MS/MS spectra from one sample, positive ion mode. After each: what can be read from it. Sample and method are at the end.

MsmsSpectrum(Spectrum=1, Precursor=476.3053, ChargeState="1+", peakList={460.4811: 13, 460.2703: 12, 459.2783: (48, "C20H43O11+"), 459.2419: 12, 409.1616: 25, 329.3013: 30, 250.1792: (35, "C15H24NO2+"), 243.1507: 28, 178.1181: 29, 177.1092: 33, 133.0848: 31, 131.0705: (31, "C6H11O3+"), 89.0601: (100, "C4H9O2+"), 71.0858: (30, "C5H11+")})
Assignment: Best ion formula, uncertain: C20H46NO11+. Eluted at 5.5 min.

MsmsSpectrum(Spectrum=2, Precursor=652.4102, peakList={635.9418: 4, 552.3241: 13, 419.0551: 38, 335.2624: 7, 175.0956: (21, "C8H15O4+"), 170.0218: 8, 133.0838: 11, 109.0657: (8, "C7H9O+"), 89.0582: 62, 87.0431: (34, "C4H7O2+"), 73.0647: (30, "C4H9O+"), 73.0276: (100, "C3H5O2+"), 71.0857: (49, "C5H11+")})
Assignment: Likely HO-PEG14-OH, OCCOCCOCCOCCOCCOCCOCCOCCOCCOCCOCCOCCOCCOCCO (C28H58O15, [M+NH4]+). This scan alone may not settle the call. Eluted at 5.9 min.
Chance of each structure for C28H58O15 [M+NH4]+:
  0.77 HO-PEG14-OH, OCCOCCOCCOCCOCCOCCOCCOCCOCCOCCOCCOCCOCCOCCO
  0.23 other

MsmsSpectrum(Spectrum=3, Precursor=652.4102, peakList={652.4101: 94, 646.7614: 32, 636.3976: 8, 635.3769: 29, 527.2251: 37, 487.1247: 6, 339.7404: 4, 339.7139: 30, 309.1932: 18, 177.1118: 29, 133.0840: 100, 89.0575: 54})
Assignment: Best ion formula, uncertain: C28H62NO15+. Much of the strong signal is not assigned to this ion. Eluted at 4.5 min.

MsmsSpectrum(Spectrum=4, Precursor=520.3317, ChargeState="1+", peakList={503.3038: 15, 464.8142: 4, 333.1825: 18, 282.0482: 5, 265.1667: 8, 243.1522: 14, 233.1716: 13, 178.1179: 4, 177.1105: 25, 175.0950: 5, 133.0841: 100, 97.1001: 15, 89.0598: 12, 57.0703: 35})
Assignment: Composition C22H50NO12+; not identified further. Much of the strong signal is not assigned to this ion. Eluted at 5.4 min.

MsmsSpectrum(Spectrum=5, Precursor=476.3053, ChargeState="1+", peakList={459.2739: 33, 442.2900: 44, 419.1441: 48, 359.1343: 47, 221.1413: (19, "C13H19NO2+•"), 135.0901: 6, 133.0880: 63, 89.0603: (100, "C4H9O2+"), 87.0438: (79, "C4H7O2+"), 57.0701: (40, "C4H9+")})
Assignment: Best ion formula, uncertain: C20H46NO11+. Eluted at 6.3 min.

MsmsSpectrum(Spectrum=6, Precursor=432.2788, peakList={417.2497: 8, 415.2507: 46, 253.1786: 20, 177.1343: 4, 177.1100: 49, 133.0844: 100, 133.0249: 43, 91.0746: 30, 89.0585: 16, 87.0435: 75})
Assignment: Mass differences fit NH3 to 415.2507. Fragments with one fitting formula: 91.0746 C4H11O2+, 87.0435 C4H7O2+. Eluted at 5.4 min.

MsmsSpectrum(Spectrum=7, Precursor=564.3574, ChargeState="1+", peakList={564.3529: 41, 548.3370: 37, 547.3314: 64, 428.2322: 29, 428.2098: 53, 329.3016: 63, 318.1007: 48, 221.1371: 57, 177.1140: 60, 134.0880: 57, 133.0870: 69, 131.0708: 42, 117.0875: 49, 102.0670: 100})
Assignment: Best ion formula, uncertain: C24H54NO13+. Eluted at 6.0 min.

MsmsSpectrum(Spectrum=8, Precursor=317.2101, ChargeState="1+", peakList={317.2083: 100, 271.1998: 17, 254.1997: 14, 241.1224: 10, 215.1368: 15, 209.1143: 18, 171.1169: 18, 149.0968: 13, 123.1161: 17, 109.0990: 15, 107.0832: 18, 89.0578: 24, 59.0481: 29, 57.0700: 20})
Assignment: Fragments with one fitting formula: 171.1169 C13H15+, 149.0968 C10H13O+, 123.1161 C9H15+, 57.0700 C4H9+. Eluted at 5.6 min.

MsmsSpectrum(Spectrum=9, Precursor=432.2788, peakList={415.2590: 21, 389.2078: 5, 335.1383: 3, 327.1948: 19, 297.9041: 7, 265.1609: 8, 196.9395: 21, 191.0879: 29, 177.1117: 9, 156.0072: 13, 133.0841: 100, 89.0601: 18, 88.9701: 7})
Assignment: Best ion formula, uncertain: C18H42NO10+. This scan alone may not settle the call. Much of the strong signal is not assigned to this ion. Eluted at 4.7 min.

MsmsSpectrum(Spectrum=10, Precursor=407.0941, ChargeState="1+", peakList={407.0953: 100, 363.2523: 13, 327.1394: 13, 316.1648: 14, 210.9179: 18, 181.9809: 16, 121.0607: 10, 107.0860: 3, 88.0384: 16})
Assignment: Fragments with one fitting formula: 107.0860 C8H11+, 88.0384 C3H6NO2+. Eluted at 4.9 min.

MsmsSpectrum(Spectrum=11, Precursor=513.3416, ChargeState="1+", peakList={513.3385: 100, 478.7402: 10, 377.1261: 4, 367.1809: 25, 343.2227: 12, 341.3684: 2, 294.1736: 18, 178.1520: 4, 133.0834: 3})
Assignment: Best ion formula, uncertain: C26H50NaO8+. This scan alone may not settle the call. Eluted at 6.4 min.

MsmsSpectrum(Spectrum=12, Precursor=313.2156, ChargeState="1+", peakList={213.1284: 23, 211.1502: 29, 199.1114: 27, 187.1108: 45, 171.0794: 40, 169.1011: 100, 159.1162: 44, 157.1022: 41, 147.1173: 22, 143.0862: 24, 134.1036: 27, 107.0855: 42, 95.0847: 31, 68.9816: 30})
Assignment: Fragments with one fitting formula: 169.1011 C13H13+, 159.1162 C12H15+, 147.1173 C11H15+, 143.0862 C11H11+, 107.0855 C8H11+, 95.0847 C7H11+. Eluted at 5.9 min.

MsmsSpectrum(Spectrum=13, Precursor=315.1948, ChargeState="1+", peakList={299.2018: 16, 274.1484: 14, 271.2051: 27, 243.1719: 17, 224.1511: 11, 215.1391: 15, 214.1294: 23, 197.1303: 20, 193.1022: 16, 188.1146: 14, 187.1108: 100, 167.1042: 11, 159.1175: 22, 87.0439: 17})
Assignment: Likely formula C20H26O3 ([M+H]+, ion C20H27O3+). Eluted at 4.7 min.

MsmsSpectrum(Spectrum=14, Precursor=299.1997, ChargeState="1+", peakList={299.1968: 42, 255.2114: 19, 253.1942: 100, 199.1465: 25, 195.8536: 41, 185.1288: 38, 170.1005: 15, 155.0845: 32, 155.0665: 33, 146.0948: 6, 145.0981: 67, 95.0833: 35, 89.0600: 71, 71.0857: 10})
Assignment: Best ion formula, uncertain: C20H27O2+. Eluted at 3.3 min.

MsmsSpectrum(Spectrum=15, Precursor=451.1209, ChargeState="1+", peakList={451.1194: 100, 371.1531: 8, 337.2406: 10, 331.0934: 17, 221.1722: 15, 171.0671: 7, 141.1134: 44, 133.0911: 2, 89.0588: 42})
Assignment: Mass differences fit HPO3 to 371.1531. Fragments with one fitting formula: 89.0588 C4H9O2+. Eluted at 5.6 min.

MsmsSpectrum(Spectrum=16, Precursor=371.2233, peakList={371.2256: (31, "precursor"), 355.1490: 24, 353.2126: (56, "C23H29O3+"), 329.2031: 16, 313.1367: 17, 209.0926: 10, 209.0735: 49, 205.0544: 35, 133.0854: 99, 131.0675: 59, 123.0835: 29, 97.0655: (38, "C6H9O+"), 89.0603: 100, 80.0552: 22})
Assignment: Best ion formula, uncertain: C23H31O4+. Possibly formed in the source. Eluted at 4.3 min.

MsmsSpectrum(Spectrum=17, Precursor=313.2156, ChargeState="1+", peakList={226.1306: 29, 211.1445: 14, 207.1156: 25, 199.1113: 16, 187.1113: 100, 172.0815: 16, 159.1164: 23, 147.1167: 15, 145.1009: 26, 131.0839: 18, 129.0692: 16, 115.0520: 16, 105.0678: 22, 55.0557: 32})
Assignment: Composition C21H29O2+; not identified further. Eluted at 4.0 min.

MsmsSpectrum(Spectrum=18, Precursor=640.4617, ChargeState="1+", peakList={640.4642: (29, "precursor"), 624.6055: 2, 613.7229: 2, 575.1343: 5, 564.3481: 5, 561.2457: 4, 557.2183: 12, 507.1455: 6, 381.1950: 10, 358.2197: 2, 172.1416: 17, 171.1377: (100, "C10H19O2+"), 89.0609: 13, 57.0703: (7, "C4H9+")})
Assignment: Likely formula C32H62O11 ([M+NH4]+, ion C32H66NO11+). This scan alone may not settle the call. Eluted at 6.0 min.
Chance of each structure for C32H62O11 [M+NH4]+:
  0.43 CCCCC(CC)C(=O)OCCOCCOCCOCCOCCOCCOCCOCCOC(=O)C(CC)CCCC
  0.05 CCCCCCCC(=O)OCCOCCOCCOCCOCCOCCOCCOCCOC(=O)C(CC)CCCC
  0.52 other

MsmsSpectrum(Spectrum=19, Precursor=552.4096, ChargeState="1+", peakList={552.4094: (21, "precursor"), 481.1087: 5, 172.1394: 33, 171.1373: (100, "C10H19O2+"), 86.0967: 4, 80.0570: 3})
Assignment: Best ion formula, uncertain: C28H58NO9+. This scan alone may not settle the call. Eluted at 6.3 min.
Chance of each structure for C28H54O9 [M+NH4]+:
  0.20 CCCCC(CC)C(=O)OCCOCCOCCOCCOCCOCCOC(=O)C(CC)CCCC
  0.80 other

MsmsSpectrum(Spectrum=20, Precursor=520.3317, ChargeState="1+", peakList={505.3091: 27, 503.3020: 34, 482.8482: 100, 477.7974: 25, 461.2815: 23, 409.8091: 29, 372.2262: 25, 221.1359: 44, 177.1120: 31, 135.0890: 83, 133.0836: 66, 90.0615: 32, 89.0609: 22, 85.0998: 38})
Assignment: Composition C22H50NO12+; not identified further. This scan alone may not settle the call. Eluted at 4.7 min.

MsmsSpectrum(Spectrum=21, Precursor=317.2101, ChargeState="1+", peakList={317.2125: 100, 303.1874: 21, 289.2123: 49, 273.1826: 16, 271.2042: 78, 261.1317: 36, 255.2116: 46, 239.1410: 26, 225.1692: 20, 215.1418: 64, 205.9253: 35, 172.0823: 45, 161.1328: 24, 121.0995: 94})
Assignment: Mass differences fit CH2O2 to 271.2042. Fragments with one fitting formula: 161.1328 C12H17+. Ranked ion formulas (unconfirmed): C18H30NaO3+, score 0.09. Eluted at 6.4 min.

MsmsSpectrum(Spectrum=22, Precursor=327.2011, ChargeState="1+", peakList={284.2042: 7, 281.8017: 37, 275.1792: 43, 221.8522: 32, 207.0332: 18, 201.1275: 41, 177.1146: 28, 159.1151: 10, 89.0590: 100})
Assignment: Best ion formula, uncertain: C14H31O8+. Possibly formed in the source. Much of the strong signal is not assigned to this ion. Eluted at 2.2 min.

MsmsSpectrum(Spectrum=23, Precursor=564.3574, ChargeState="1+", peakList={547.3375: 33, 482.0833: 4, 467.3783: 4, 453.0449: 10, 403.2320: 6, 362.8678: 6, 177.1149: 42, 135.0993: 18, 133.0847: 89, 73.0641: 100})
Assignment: Best ion formula, uncertain: C24H54NO13+. Eluted at 4.3 min.

MsmsSpectrum(Spectrum=24, Precursor=315.1948, ChargeState="1+", peakList={315.1946: (53, "precursor"), 299.0916: 17, 269.1880: 9, 252.9305: 10, 227.1441: (11, "C16H19O+"), 223.1428: 10, 215.1453: 11, 199.1121: (25, "C14H15O+"), 187.1107: (100, "C13H15O+"), 173.1333: (9, "C13H17+"), 173.0957: (20, "C12H13O+"), 171.1133: 16, 161.1312: 26, 102.0908: 15})
Assignment: Tentatively CC(C)c1ccc2c(c1)C(=O)CC1C(C)(C(=O)O)CCCC21C (C20H26O3, [M+H]+). Eluted at 5.8 min.
Chance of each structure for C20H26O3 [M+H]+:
  0.55 CC(C)c1ccc2c(c1)C(=O)CC1C(C)(C(=O)O)CCCC21C
  0.05 CCc1c(C)ccc2c1C(=O)CC1C(C)(C(=O)O)CCCC21C
  0.40 other

MsmsSpectrum(Spectrum=25, Precursor=315.1948, ChargeState="1+", peakList={315.1926: (37, "precursor"), 280.1162: 17, 271.2046: (21, "C19H27O+"), 269.1933: 22, 256.1786: 12, 253.1947: (29, "C19H25+"), 215.1411: 24, 211.1450: 38, 203.1615: 12, 194.0727: 13, 189.1275: (24, "C13H17O+"), 188.1110: 19, 187.1115: (100, "C13H15O+"), 139.0745: (44, "C8H11O2+")})
Assignment: Tentatively CC(C)c1ccc2c(c1)C(=O)CC1C(C)(C(=O)O)CCCC21C or a related isomer (C20H26O3, [M+H]+). Eluted at 1.5 min.
Chance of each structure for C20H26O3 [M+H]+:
  0.43 CC(C)c1ccc2c(c1)C(=O)CC1C(C)(C(=O)O)CCCC21C
  0.57 other

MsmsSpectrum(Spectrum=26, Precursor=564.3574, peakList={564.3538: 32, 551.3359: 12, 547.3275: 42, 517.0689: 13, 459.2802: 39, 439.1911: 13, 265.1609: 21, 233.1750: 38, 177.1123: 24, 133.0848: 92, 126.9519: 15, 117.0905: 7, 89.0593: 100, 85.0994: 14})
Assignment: Likely dodecaethylene glycol, OCCOCCOCCOCCOCCOCCOCCOCCOCCOCCOCCOCCO (C24H50O13, [M+NH4]+). Eluted at 5.0 min.

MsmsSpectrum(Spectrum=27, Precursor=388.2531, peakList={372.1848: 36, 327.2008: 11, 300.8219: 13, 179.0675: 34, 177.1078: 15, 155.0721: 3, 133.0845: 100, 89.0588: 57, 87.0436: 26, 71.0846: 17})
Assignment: Fragments with one fitting formula: 89.0588 C4H9O2+, 87.0436 C4H7O2+, 71.0846 C5H11+. Eluted at 5.3 min.

MsmsSpectrum(Spectrum=28, Precursor=309.3248, ChargeState="1+", peakList={309.3244: (100, "precursor"), 195.1844: (43, "C12H23N2+"), 183.1163: 4, 180.0914: 3, 167.1547: (5, "C10H19N2+"), 155.0877: 7, 145.0999: 9, 111.0932: 10, 98.0723: 26, 97.0754: (79, "C5H9N2+"), 93.0724: 4, 84.0682: 30, 73.0274: 14, 55.0537: (9, "C4H7+")})
Assignment: Tentatively 2-heptadecyl-4,5-dihydro-1H-imidazole, CCCCCCCCCCCCCCCCCC1=NCCN1 or a related isomer (C20H40N2, [M+H]+). This scan alone may not settle the call. Eluted at 3.9 min.
Chance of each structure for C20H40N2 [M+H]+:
  0.62 2-heptadecyl-4,5-dihydro-1H-imidazole, CCCCCCCCCCCCCCCCCC1=NCCN1
  0.04 2-heptadecan-2-yl-4,5-dihydro-1H-imidazole, CCCCCCCCCCCCCCCC(C)C1=NCCN1
  0.03 2-(15-methylhexadecyl)-4,5-dihydro-1H-imidazole, CC(C)CCCCCCCCCCCCCCC1=NCCN1
  0.31 other

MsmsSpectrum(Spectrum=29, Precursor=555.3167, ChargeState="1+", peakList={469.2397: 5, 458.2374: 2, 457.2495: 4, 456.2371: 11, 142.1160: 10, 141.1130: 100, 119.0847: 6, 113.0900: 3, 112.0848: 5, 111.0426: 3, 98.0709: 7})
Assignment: Fragments with one fitting formula: 141.1130 C6H13N4+, 119.0847 C9H11+, 98.0709 C4H8N3+. Eluted at 1.2 min.

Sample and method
Instrument: 6545 Q-TOF LC/MS
Study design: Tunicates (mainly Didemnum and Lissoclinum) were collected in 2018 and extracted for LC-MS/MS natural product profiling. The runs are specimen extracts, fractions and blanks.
Method: Agilent 6545 Q-TOF LC/MS
Run type: blank
Project: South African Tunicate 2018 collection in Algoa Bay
